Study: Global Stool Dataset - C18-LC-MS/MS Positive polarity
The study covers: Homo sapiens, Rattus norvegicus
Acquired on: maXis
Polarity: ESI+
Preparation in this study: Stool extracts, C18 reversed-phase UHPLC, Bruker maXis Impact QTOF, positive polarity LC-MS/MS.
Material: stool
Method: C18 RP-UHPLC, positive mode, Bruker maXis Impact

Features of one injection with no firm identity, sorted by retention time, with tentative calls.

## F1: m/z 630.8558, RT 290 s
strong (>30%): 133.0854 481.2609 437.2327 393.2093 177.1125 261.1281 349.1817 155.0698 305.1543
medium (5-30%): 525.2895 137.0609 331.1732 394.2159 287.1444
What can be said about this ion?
Low-mass fragments fit 155.0698 C8H11O3+. No confident formula. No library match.

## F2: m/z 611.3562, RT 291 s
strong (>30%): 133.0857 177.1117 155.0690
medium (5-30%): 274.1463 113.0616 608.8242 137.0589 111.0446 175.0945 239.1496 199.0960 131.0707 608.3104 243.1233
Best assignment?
Low-mass fragments fit 133.0857 C6H13O3+, 131.0707 C6H11O3+. Possible markers: 133.0857 (polyethylene glycol unit). No confident formula. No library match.

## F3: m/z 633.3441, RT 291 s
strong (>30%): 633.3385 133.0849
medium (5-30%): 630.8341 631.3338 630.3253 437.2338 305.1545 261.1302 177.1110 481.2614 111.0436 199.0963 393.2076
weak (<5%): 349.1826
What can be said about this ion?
No confident formula. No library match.

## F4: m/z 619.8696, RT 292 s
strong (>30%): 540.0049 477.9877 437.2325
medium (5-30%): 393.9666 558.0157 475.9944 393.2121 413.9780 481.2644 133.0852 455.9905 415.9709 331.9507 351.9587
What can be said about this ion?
Likely inorganic or metal-containing ion. This scan alone may not settle the call.

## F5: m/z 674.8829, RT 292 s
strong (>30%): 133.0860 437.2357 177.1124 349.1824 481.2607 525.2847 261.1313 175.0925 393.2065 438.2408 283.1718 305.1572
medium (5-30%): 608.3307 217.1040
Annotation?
Low-mass fragments fit 133.0860 C6H13O3+. Possible markers: 133.0860 (polyethylene glycol unit). No confident formula. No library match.

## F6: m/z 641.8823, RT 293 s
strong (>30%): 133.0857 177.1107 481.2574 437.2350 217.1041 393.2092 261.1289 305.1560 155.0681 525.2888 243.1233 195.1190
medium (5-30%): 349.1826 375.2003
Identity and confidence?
Low-mass fragments fit 133.0857 C6H13O3+. Possible markers: 133.0857 (polyethylene glycol unit). No confident formula. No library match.

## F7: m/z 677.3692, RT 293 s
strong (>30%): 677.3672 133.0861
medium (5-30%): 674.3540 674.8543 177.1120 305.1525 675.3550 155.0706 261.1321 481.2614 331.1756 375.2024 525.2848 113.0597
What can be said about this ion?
Low-mass fragments fit 155.0706 C8H11O3+, 133.0861 C6H13O3+, 113.0597 C6H9O2+. Possible markers: 133.0861 (polyethylene glycol unit). No confident formula. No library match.

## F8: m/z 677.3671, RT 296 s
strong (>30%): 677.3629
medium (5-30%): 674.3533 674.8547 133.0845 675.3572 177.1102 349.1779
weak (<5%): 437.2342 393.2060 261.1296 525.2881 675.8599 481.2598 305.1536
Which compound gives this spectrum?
No confident formula. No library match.
